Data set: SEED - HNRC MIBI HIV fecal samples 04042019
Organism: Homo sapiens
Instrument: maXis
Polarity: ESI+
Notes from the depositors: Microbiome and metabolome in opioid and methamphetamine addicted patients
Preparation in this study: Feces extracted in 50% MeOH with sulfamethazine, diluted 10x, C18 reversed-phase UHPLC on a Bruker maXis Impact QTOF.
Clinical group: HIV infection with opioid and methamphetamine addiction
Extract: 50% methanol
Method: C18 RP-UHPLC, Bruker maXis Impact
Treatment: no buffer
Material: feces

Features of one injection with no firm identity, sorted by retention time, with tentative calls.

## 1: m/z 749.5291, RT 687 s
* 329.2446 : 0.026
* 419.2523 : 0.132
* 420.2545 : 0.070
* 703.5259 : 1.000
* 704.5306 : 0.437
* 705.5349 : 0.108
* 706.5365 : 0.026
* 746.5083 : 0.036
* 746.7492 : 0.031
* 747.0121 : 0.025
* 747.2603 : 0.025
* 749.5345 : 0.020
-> Formula candidates: C40H78O10P+, score 0.32; C45H74NaO7+, score 0.22. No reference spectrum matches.

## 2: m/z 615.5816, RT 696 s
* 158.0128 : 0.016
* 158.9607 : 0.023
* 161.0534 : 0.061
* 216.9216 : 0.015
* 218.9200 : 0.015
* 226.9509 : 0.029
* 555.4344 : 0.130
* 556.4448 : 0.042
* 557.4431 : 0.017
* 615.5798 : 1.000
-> Reads as inorganic or metal-containing ion. This scan alone may not settle the call. Confidence 0.77.

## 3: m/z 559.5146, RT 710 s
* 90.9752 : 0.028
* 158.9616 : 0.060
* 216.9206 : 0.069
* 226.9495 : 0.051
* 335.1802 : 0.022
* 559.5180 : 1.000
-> Reads as inorganic or metal-containing ion. Confidence 0.80.

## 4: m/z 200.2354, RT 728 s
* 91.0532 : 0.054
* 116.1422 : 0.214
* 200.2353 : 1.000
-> Ion formula C13H30N+; adduct and structure open. Likely class: Organonitrogen compounds. Confidence 1.00.
Assigned peaks: m/z 200.2353 C13H30N+ (precursor); m/z 116.1422 C7H18N+

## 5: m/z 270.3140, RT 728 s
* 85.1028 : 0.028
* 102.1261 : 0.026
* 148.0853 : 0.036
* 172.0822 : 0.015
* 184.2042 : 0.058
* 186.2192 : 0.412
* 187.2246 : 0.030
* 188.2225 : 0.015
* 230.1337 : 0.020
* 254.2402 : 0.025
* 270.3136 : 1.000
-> Ion formula C18H40N+; adduct and structure open. Likely class: Organonitrogen compounds. This scan alone may not settle the call. Confidence 0.95.
Assigned peaks: m/z 270.3136 C18H40N+ (precursor); m/z 186.2192 C12H28N+; m/z 184.2042 C12H26N+; m/z 102.1261 C6H16N+

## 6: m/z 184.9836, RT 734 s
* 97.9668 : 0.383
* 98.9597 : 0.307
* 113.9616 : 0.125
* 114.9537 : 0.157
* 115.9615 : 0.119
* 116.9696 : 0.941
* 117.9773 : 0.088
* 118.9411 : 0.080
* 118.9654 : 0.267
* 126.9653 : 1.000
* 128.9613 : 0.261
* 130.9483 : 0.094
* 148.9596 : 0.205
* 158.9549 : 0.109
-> Reads as inorganic or metal-containing ion. Confidence 0.80.

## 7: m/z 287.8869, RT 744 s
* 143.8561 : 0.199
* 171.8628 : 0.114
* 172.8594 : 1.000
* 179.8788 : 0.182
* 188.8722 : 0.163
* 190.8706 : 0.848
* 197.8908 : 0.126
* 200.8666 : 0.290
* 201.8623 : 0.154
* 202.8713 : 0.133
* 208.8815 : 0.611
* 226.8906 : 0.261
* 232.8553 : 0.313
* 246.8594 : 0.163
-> Reads as inorganic or metal-containing ion. Confidence 0.80.

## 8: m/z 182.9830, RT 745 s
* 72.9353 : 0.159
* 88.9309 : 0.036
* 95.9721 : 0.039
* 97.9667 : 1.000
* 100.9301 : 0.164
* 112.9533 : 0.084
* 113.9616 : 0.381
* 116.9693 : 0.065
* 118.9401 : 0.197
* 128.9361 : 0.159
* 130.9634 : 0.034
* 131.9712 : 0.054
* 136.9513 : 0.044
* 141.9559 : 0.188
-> Reads as inorganic or metal-containing ion. Confidence 0.80.
